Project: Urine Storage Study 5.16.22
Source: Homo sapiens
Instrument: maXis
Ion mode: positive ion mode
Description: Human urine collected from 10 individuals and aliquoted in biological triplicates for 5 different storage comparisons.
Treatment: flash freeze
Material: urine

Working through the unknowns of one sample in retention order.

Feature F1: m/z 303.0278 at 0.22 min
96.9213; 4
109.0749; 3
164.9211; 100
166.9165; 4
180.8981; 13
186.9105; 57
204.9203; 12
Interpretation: Reads as inorganic or metal-containing ion.

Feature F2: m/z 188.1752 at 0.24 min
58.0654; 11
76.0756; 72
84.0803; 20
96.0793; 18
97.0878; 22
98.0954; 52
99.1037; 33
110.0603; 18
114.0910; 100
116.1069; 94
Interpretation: Best ion formula, uncertain: C9H22N3O+. This spectrum alone may not be enough to confirm it.
Peaks:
- 116.1069 C6H14NO+ (loss of C3H8N2)
- 114.0910 C6H12NO+ (loss of C3H10N2)
- 98.0954 C6H12N+ (loss of C3H10N2O)
- 96.0793 C6H10N+ (loss of C3H12N2O)
- 84.0803 C5H10N+
- 76.0756 C3H10NO+
- 58.0654 C3H8N+

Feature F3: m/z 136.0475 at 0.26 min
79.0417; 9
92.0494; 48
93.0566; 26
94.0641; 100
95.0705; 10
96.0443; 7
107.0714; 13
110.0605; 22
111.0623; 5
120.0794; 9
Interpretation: No confident match or formula.

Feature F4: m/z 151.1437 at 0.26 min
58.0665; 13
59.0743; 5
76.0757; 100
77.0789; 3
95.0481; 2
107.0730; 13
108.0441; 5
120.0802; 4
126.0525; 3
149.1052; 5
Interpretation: Best ion formula, uncertain: C6H19N2O2+. This spectrum alone may not be enough to confirm it.
Peaks:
- 76.0757 C3H10NO+ (loss of C3H9NO)

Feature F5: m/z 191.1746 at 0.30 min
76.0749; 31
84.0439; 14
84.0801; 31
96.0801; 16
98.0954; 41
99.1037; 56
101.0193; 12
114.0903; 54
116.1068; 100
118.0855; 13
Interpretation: Best ion formula, uncertain: C9H23N2O2+. Another ion of the same compound would help confirm this.
Peaks:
- 118.0855 C5H12NO2+ (loss of C4H11N)
- 116.1068 C6H14NO+ (loss of C3H9NO)
- 114.0903 C6H12NO+ (loss of C3H11NO)
- 98.0954 C6H12N+ (loss of C3H11NO2)
- 96.0801 C6H10N+ (loss of C3H13NO2)
- 84.0801 C5H10N+
- 84.0439 C4H6NO+
- 76.0749 C3H10NO+

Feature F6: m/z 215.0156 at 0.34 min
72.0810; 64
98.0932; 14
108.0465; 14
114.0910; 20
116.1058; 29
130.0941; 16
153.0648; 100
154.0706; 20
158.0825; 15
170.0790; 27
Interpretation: Not annotated.

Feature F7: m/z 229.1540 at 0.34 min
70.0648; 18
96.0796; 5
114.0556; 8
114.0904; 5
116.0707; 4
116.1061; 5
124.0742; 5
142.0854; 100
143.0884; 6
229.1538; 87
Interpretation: Tentatively Tmap, CC(C(=O)N1CCCC1C(=O)[O-])[N+](C)(C)C (C11H21N2O3, [M]+).
Candidates, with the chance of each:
- Tmap, CC(C(=O)N1CCCC1C(=O)[O-])[N+](C)(C)C as [M]+ (0.68)
- C[N+](C)(C)CCC(=O)N1CCCC1C(=O)O as [M]+ (in silico) (0.03)
- other (0.29)
Peaks:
- 229.1538 C11H21N2O3+ precursor
- 142.0854 C7H12NO2+ (loss of C4H9NO)
- 124.0742 C7H10NO+
- 116.1061 C6H14NO+
- 114.0904 C6H12NO+
- 96.0796 C6H10N+
- 70.0648 C4H8N+

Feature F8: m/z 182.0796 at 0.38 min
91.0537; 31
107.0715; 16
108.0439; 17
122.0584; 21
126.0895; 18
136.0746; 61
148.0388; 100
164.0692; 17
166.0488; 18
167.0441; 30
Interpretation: Best ion formula, uncertain: C7H13NNaO3+. This spectrum alone may not be enough to confirm it.
